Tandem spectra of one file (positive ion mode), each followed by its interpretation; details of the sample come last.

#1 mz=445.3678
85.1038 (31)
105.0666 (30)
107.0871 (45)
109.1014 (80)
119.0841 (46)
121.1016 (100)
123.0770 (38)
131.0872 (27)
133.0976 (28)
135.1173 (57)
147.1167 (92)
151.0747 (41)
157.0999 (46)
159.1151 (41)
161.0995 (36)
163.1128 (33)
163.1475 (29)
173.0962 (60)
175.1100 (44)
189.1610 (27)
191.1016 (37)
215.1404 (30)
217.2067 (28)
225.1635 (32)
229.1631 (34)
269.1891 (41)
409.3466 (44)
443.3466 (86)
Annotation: Composition C29H49O3+; not identified further. Elutes at 9.2 min.

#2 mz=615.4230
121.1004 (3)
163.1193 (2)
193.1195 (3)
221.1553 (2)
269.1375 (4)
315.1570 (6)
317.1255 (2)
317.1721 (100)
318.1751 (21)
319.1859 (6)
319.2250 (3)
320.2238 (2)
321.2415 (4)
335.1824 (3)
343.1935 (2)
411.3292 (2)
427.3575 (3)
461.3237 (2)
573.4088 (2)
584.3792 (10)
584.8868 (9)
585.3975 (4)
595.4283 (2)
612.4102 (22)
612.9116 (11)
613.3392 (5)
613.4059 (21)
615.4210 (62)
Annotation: Best ion formula, uncertain: C35H60NaO7+. Elutes at 8.9 min.
Candidates for C35H60O7 [M+Na]+, with the chance of each: CCCCCCCCC(O)C1CCC(C2CCC(C(O)CCCCC(=O)CCCCCCCC3=CC(C)OC3=O)O2)O1 6%; CCCCCCCCCCCCC(O)C1CCC(C(O)CCCCC(=O)CC2CCCC(CC3=CC(C)OC3=O)O2)O1 5%; CCCCCCCCCCCCC(O)C1CCC(C(O)CCCCCC(=O)CC2CCC(CC3=CC(C)OC3=O)O2)O1 4%; other 85%
Annotated peaks: 615.4210: C35H60NaO7+ precursor; 321.2415: C20H33O3+; 317.1721: C17H26NaO4+; 315.1570: C17H24NaO4+

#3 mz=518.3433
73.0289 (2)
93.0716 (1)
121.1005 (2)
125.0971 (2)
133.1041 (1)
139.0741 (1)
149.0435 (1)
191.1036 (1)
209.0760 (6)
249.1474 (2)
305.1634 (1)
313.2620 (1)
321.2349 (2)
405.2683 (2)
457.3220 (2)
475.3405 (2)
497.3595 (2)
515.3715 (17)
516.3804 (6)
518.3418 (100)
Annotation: Small ions: 121.1005 C9H13+, 73.0289 C3H5O2+. Elutes at 9.0 min.

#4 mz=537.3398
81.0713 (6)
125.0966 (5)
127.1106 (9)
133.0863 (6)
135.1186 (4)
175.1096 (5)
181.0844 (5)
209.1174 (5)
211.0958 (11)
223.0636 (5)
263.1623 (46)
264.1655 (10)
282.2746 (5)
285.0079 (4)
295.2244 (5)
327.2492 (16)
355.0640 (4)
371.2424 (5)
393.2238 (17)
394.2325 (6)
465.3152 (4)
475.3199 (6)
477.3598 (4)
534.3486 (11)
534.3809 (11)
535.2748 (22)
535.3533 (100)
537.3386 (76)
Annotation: Small ions: 133.0863 C6H13O3+, 125.0966 C8H13O+. Elutes at 9.0 min.

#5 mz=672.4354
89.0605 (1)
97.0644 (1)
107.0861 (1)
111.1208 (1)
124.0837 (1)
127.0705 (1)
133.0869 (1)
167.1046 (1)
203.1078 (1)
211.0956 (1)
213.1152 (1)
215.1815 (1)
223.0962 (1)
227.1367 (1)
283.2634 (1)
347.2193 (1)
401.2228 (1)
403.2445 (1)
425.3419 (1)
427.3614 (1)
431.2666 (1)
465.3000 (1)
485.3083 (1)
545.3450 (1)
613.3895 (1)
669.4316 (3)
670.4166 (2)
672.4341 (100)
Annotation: Small ions: 107.0861 C8H11+. Elutes at 8.9 min.

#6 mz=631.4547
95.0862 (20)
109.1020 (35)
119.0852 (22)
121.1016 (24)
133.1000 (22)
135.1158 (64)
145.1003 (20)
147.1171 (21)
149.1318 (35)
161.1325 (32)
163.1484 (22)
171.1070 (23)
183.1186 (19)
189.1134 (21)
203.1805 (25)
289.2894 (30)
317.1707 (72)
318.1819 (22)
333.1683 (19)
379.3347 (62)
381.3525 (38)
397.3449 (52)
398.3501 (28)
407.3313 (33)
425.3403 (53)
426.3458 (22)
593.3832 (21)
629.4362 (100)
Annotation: Small ions: 163.1484 C12H19+, 161.1325 C12H17+, 149.1318 C11H17+, 147.1171 C11H15+, 121.1016 C9H13+, 119.0852 C9H11+. Elutes at 9.2 min.

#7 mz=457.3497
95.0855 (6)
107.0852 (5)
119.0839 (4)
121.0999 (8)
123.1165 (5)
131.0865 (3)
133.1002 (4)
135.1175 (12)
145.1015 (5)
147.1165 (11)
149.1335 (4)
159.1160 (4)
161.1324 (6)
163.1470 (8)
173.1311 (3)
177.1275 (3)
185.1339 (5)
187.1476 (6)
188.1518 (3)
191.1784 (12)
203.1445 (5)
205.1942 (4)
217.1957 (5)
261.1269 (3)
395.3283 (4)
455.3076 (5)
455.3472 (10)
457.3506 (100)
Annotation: Small ions: 161.1324 C12H17+, 147.1165 C11H15+, 145.1015 C11H13+, 123.1165 C9H15+, 107.0852 C8H11+, 95.0855 C7H11+. Elutes at 8.6 min.

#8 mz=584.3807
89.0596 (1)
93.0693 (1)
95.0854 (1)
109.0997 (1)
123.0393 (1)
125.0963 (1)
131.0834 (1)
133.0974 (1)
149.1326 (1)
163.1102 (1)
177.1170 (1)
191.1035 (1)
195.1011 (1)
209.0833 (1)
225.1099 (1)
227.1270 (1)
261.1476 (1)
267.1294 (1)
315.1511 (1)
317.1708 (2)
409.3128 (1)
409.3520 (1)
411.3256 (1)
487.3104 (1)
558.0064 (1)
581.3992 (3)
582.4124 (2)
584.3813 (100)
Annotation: Small ions: 149.1326 C11H17+, 133.0974 C5H13N2O2+, 125.0963 C8H13O+, 95.0854 C7H11+, 93.0693 C7H9+, 89.0596 C4H9O2+. Possible markers: 89.0596 (polyethylene glycol unit). Elutes at 8.9 min.

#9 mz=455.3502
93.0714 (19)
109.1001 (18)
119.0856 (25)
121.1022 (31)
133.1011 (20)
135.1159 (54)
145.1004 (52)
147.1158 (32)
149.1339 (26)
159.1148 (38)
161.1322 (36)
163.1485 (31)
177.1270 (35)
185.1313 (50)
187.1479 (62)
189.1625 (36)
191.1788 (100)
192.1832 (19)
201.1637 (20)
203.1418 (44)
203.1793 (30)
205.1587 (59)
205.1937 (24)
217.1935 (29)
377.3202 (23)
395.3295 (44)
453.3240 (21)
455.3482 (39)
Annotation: Best ion formula, uncertain: C30H47O3+. Elutes at 8.5 min.
Annotated peaks: 455.3482: C30H47O3+ precursor; 395.3295: C28H43O+ loss of C2H4O2; 377.3202: C28H41+ loss of C2H6O3; 205.1587: C14H21O+; 203.1793: C15H23+; 201.1637: C15H21+; 191.1788: C14H23+; 187.1479: C14H19+; 177.1270: C12H17O+; 163.1485: C12H19+; 161.1322: C12H17+; 147.1158: C11H15+; 145.1004: C11H13+; 135.1159: C10H15+; 133.1011: C10H13+; 119.0856: C9H11+

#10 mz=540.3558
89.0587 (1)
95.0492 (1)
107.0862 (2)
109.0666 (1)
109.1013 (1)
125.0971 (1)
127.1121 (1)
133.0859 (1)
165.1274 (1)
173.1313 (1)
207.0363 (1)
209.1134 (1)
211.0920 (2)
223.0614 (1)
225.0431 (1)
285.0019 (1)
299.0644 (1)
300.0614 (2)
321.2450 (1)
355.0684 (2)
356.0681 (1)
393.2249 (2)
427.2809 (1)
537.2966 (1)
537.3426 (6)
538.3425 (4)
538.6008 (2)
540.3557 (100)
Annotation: Best ion formula, uncertain: C26H54NO8S+. This scan alone may not settle the call. Elutes at 9.0 min.

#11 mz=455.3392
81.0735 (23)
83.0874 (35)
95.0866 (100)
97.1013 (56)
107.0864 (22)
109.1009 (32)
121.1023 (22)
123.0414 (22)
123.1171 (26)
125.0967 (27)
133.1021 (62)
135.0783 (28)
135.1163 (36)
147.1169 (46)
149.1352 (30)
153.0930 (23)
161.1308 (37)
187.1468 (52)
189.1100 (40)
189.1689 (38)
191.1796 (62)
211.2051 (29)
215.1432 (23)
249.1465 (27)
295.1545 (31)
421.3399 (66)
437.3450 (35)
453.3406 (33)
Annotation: Small ions: 147.1169 C11H15+, 135.1163 C10H15+, 125.0967 C8H13O+, 123.1171 C9H15+, 109.1009 C8H13+, 97.1013 C7H13+. Elutes at 8.6 min.

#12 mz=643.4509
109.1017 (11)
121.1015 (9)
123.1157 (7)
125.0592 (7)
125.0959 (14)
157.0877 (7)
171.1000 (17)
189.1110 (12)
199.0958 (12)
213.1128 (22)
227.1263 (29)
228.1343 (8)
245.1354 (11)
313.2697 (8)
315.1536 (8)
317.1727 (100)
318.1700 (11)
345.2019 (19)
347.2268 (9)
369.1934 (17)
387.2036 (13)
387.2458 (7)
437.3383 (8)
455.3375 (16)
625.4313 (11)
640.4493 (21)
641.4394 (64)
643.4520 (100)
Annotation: Small ions: 125.0959 C8H13O+, 121.1015 C9H13+, 109.1017 C8H13+. Elutes at 9.3 min.

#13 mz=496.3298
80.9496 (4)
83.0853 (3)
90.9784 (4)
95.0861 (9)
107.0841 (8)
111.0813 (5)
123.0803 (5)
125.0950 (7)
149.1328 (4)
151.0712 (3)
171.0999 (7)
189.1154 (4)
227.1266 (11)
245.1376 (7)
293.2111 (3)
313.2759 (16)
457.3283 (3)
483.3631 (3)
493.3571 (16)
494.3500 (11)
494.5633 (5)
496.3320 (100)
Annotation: Small ions: 149.1328 C11H17+, 123.0803 C8H11O+, 95.0861 C7H11+, 83.0853 C6H11+. Elutes at 9.1 min.

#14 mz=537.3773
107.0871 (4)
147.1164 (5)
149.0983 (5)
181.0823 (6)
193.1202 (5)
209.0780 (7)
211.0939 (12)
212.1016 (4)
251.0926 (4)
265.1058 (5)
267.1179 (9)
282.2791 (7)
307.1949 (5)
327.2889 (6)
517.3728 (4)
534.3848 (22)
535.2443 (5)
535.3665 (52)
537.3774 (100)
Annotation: Best ion formula, uncertain: C29H54NaO7+. This scan alone may not settle the call. Elutes at 9.4 min.

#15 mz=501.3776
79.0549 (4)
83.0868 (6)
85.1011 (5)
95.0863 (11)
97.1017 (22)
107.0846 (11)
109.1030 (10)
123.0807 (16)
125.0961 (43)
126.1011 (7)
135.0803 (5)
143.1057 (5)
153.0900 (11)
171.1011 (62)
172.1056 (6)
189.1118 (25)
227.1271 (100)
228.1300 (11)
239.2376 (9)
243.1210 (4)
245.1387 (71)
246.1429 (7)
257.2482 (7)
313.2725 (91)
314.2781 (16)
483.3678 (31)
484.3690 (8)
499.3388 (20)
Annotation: Best ion formula, uncertain: C28H53O7+. Elutes at 9.1 min.
Annotated peaks: 483.3678: C28H51O6+ loss of H2O; 313.2725: C19H37O3+; 257.2482: C16H33O2+; 245.1387: C12H21O5+; 239.2376: C16H31O+; 227.1271: C12H19O4+; 189.1118: C9H17O4+; 171.1011: C9H15O3+; 153.0900: C9H13O2+; 143.1057: C8H15O2+; 135.0803: C9H11O+; 125.0961: C8H13O+; 123.0807: C8H11O+; 107.0846: C8H11+; 97.1017: C7H13+; 95.0863: C7H11+; 85.1011: C6H13+; 79.0549: C6H7+

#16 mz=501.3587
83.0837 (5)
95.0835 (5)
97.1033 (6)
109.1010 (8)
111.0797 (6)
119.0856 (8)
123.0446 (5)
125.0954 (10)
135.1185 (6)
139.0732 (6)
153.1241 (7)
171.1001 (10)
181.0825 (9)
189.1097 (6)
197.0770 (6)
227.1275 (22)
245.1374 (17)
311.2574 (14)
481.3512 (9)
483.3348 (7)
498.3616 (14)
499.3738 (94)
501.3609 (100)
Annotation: Small ions: 123.0446 C7H7O2+, 119.0856 C9H11+, 109.1010 C8H13+. Elutes at 8.7 min.

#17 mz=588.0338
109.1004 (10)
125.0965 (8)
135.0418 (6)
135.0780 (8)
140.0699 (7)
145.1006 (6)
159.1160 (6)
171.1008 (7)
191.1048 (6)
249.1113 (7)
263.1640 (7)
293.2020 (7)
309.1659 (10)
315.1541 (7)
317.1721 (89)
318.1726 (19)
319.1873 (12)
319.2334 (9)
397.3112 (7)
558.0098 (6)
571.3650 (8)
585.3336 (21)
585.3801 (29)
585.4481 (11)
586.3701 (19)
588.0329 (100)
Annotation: Small ions: 145.1006 C11H13+, 125.0965 C8H13O+. Elutes at 8.7 min.

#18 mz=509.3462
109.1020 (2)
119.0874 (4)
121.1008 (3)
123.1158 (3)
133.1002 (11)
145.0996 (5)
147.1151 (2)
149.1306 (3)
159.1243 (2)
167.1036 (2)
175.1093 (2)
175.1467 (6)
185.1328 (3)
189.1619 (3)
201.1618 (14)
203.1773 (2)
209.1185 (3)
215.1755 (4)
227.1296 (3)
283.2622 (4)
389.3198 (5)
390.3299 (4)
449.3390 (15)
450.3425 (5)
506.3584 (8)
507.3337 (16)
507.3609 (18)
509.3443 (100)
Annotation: Best ion formula, uncertain: C29H49O7+. Elutes at 9.0 min.

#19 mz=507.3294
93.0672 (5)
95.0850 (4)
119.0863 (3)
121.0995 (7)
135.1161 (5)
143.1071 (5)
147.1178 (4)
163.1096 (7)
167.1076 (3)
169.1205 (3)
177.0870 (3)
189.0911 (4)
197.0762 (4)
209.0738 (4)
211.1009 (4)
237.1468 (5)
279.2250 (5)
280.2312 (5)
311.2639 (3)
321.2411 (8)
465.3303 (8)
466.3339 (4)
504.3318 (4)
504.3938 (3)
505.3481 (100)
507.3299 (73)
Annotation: Small ions: 143.1071 C8H15O2+, 135.1161 C10H15+. Elutes at 8.5 min.

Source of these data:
Organism: Homo sapiens
Acquired on: maXis
Study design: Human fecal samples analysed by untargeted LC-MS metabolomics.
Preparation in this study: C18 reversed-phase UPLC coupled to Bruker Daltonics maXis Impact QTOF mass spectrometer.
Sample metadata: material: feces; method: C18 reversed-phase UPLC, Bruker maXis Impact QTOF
Project: ONR - Human- QTOF
